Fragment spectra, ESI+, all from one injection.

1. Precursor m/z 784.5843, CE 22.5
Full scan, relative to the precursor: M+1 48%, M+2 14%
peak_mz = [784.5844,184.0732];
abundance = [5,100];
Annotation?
Likely the lipid PC 36:3 (C44H82NO8P, [M+H]+). Retention 509 s.
Peak assignments: m/z 784.5844 C44H83NO8P+ precursor; m/z 184.0732 C5H15NO4P+

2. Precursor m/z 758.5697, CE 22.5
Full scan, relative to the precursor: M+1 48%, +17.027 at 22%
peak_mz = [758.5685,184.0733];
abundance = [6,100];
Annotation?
Ion C42H81NO8P+, likely [M+H]+ of C42H80NO8P; structure open. Retention 510 s.
Peak assignments: m/z 758.5685 C42H81NO8P+ precursor; m/z 184.0733 C5H15NO4P+

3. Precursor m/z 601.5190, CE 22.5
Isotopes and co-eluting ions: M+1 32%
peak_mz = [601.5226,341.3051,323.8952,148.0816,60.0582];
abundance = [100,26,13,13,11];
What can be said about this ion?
Ion formula probably C39H69O4+. A better scan would help confirm this. Retention 511 s.

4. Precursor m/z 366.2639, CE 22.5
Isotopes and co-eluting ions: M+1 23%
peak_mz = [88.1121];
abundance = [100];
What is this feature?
Ion formula probably C21H36NO4+. Retention 511 s.
Peak assignments: m/z 88.1121 C5H14N+
Candidates for C21H32O4 [M+NH4]+, with the chance of each: CC(=O)C1(O)CCC2C3CCC4CC(O)CCC4(C)C3C(=O)CC21C: 15%; other: 85%

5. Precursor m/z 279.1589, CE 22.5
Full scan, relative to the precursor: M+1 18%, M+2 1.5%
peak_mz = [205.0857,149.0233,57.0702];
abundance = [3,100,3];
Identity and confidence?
Ion C16H23O4+, likely [M+H]+ of C16H22O4; structure open. Likely class: Benzene and substituted derivatives. Retention 512 s.
Peak assignments: m/z 149.0233 C8H5O3+
Candidates for C16H22O4 [M+H]+, with the chance of each: Dibutyl phthalate, CCCCOC(=O)c1ccccc1C(=O)OCCCC: 44%; Diisobutyl phthalate, CC(C)COC(=O)c1ccccc1C(=O)OCC(C)C: 10%; Butyl isobutyl phthalate, CCCCOC(=O)c1ccccc1C(=O)OCC(C)C: 6%; Octyl hydrogen phthalate, CCCCCCCCOC(=O)c1ccccc1C(=O)O: 6%; other: 34%

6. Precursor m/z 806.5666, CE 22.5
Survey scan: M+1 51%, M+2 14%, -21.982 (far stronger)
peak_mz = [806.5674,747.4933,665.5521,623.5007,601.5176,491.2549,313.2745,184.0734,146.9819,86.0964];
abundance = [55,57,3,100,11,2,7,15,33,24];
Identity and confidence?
Likely the lipid PC 36:3 (C44H82NO8P, [M+Na]+). Retention 512 s.
Peak assignments: m/z 806.5674 C44H82NNaO8P+ precursor; m/z 747.4933 C41H73NaO8P+ loss of C3H9N; m/z 313.2745 C19H37O3+; m/z 146.9819 C2H5NaO4P+; m/z 86.0964 C5H12N+

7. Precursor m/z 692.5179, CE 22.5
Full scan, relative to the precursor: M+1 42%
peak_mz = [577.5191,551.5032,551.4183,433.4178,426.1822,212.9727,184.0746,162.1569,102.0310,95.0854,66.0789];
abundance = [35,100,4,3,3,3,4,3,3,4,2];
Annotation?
A weak lead: PE 32:0, C37H74NO8P, [M+H]+. Retention 514 s.
Peak assignments: m/z 551.5032 C35H67O4+; m/z 95.0854 C7H11+

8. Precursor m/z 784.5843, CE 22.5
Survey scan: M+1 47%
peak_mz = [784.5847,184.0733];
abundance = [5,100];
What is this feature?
Likely the lipid PC 36:3 (C44H82NO8P, [M+H]+). Retention 517 s.
Peak assignments: m/z 784.5847 C44H83NO8P+ precursor; m/z 184.0733 C5H15NO4P+

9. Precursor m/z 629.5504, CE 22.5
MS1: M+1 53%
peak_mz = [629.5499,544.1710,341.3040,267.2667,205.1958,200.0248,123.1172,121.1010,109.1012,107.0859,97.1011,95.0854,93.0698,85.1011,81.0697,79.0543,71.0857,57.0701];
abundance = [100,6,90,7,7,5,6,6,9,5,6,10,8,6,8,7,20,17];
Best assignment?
Ion formula probably C41H73O4+. Retention 517 s.
Peak assignments: m/z 629.5499 C41H73O4+ precursor; m/z 341.3040 C21H41O3+; m/z 267.2667 C18H35O+; m/z 205.1958 C15H25+; m/z 123.1172 C9H15+; m/z 121.1010 C9H13+; m/z 109.1012 C8H13+; m/z 107.0859 C8H11+; m/z 97.1011 C7H13+; m/z 95.0854 C7H11+; m/z 93.0698 C7H9+; m/z 85.1011 C6H13+; m/z 81.0697 C6H9+; m/z 79.0543 C6H7+; m/z 71.0857 C5H11+; m/z 57.0701 C4H9+

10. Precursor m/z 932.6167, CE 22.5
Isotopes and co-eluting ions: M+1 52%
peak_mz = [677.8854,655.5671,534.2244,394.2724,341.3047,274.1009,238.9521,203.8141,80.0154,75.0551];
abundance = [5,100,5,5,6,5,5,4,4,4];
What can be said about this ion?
Ion C49H91NO13P+, likely [M+NH4]+ of C49H87O13P; structure open. Likely class: Glycerophospholipids. A better scan would help confirm this. Retention 518 s.
Peak assignments: m/z 655.5671 C43H75O4+; m/z 341.3047 C21H41O3+

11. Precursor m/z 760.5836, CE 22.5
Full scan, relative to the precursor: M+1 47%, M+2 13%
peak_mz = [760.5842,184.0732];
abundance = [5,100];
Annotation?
Ion C42H83NO8P+, likely [M+H]+ of C42H82NO8P; structure open. Retention 518 s.
Peak assignments: m/z 760.5842 C42H83NO8P+ precursor; m/z 184.0732 C5H15NO4P+

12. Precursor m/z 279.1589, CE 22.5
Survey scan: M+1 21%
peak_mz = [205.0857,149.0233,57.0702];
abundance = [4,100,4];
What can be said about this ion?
Ion C16H23O4+, likely [M+H]+ of C16H22O4; structure open. Retention 519 s.
Peak assignments: m/z 149.0233 C8H5O3+
Candidates for C16H22O4 [M+H]+, with the chance of each: Dibutyl phthalate, CCCCOC(=O)c1ccccc1C(=O)OCCCC: 44%; Diisobutyl phthalate, CC(C)COC(=O)c1ccccc1C(=O)OCC(C)C: 9%; Octyl hydrogen phthalate, CCCCCCCCOC(=O)c1ccccc1C(=O)O: 6%; Butyl isobutyl phthalate, CCCCOC(=O)c1ccccc1C(=O)OCC(C)C: 6%; other: 35%

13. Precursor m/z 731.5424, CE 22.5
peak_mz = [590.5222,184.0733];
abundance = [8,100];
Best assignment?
Composition C40H77NO8P+; not identified further. What was isolated is the M+1 isotope of that ion. The spectrum may be mixed. Retention 522 s.

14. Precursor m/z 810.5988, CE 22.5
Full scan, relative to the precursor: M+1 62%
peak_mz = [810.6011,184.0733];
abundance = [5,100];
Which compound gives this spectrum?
Ion C46H85NO8P+, likely [M+H]+ of C46H84NO8P; structure open. Retention 523 s.
Peak assignments: m/z 810.6011 C46H85NO8P+ precursor; m/z 184.0733 C5H15NO4P+

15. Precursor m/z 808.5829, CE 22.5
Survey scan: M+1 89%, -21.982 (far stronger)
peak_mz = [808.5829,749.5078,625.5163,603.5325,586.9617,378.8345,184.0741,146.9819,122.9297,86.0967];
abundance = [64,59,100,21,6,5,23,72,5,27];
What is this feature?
Ion C44H84NNaO8P+, likely [M+Na]+ of C44H84NO8P; structure open. Retention 524 s.
Peak assignments: m/z 808.5829 C44H84NNaO8P+ precursor; m/z 749.5078 C41H75NaO8P+ loss of C3H9N; m/z 146.9819 C2H5NaO4P+; m/z 86.0967 C5H12N+

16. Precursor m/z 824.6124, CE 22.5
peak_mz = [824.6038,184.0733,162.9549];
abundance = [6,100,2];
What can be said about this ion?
Ion formula probably C47H87NO8P+. Likely class: Glycerophospholipids. Retention 525 s.
Peak assignments: m/z 184.0733 C5H15NO4P+

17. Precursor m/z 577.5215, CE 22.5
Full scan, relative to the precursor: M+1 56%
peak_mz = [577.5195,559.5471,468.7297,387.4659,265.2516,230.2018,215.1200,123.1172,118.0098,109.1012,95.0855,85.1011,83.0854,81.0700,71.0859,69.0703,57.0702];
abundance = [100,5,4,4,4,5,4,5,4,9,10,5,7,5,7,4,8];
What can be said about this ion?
Ion formula probably C37H69O4+. Retention 525 s.
Peak assignments: m/z 577.5195 C37H69O4+ precursor; m/z 265.2516 C18H33O+; m/z 230.2018 C17H26+•; m/z 123.1172 C9H15+; m/z 109.1012 C8H13+; m/z 95.0855 C7H11+; m/z 85.1011 C6H13+; m/z 83.0854 C6H11+; m/z 81.0700 C6H9+; m/z 71.0859 C5H11+; m/z 69.0703 C5H9+; m/z 57.0702 C4H9+

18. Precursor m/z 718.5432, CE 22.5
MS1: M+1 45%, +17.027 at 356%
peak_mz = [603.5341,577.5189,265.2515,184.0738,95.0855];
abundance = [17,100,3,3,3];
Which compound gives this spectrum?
Ion C39H77NO8P+, likely [M+H]+ of C39H76NO8P; structure open. Retention 526 s.
Peak assignments: m/z 577.5189 C37H69O4+

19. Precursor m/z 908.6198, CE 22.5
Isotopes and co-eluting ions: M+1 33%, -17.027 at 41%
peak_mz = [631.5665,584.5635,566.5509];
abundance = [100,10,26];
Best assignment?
Composition C47H91NO13P+; not identified further. Likely class: Glycerophospholipids. A better scan would help confirm this. Retention 526 s.
Peak assignments: m/z 631.5665 C41H75O4+; m/z 584.5635 C36H74NO4+; m/z 566.5509 C36H72NO3+

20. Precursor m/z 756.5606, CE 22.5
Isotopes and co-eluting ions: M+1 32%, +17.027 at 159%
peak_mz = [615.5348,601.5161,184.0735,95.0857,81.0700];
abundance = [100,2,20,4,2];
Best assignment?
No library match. Candidate ion formulas, none certain: C42H78NO10+ 0.67. Top candidate: [M+H]+ of C42H77NO10. Under C42H78NO10+: fragments: 615.5348 C40H71O4+, 95.0857 C7H11+. Retention 527 s.

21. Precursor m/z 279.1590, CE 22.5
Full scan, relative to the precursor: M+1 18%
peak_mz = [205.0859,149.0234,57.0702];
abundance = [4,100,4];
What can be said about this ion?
Ion C16H23O4+, likely [M+H]+ of C16H22O4; structure open. Likely class: Benzene and substituted derivatives. Retention 528 s.
Peak assignments: m/z 149.0234 C8H5O3+
Candidates for C16H22O4 [M+H]+, with the chance of each: Dibutyl phthalate, CCCCOC(=O)c1ccccc1C(=O)OCCCC: 44%; Diisobutyl phthalate, CC(C)COC(=O)c1ccccc1C(=O)OCC(C)C: 9%; Butyl isobutyl phthalate, CCCCOC(=O)c1ccccc1C(=O)OCC(C)C: 7%; Octyl hydrogen phthalate, CCCCCCCCOC(=O)c1ccccc1C(=O)O: 6%; other: 34%

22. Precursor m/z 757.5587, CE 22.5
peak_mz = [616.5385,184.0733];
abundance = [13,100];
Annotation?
Composition C42H79NO8P+; not identified further. What was isolated is the M+1 isotope of that ion. The spectrum may be mixed. Retention 529 s.

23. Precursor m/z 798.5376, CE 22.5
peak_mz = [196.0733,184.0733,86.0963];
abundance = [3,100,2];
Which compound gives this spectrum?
Ion C42H82KNO8P+, likely [M+K]+ of C42H82NO8P; structure open. Likely class: Glycerophospholipids. A better scan would help confirm this. The spectrum may be mixed. Retention 529 s.

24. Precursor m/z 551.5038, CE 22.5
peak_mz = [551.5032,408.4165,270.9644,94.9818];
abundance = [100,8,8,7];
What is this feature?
Ion formula probably C35H67O4+. A better scan would help confirm this. Retention 529 s.

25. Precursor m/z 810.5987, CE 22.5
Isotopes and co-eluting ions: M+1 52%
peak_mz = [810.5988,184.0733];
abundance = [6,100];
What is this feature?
Ion C46H85NO8P+, likely [M+H]+ of C46H84NO8P; structure open. Retention 532 s.
Peak assignments: m/z 810.5988 C46H85NO8P+ precursor; m/z 184.0733 C5H15NO4P+

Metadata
Sample origin: Homo sapiens
Acquired on: Thermo Q Exactive Orbitrap
Treatment: desaturase inhibitor
Method: Reversed phase; Acquity CSH C18 (100 x 2.1mm, 1.7um)
Time: 24 h
Material: HepG2 cells
Strain: HepG2
Data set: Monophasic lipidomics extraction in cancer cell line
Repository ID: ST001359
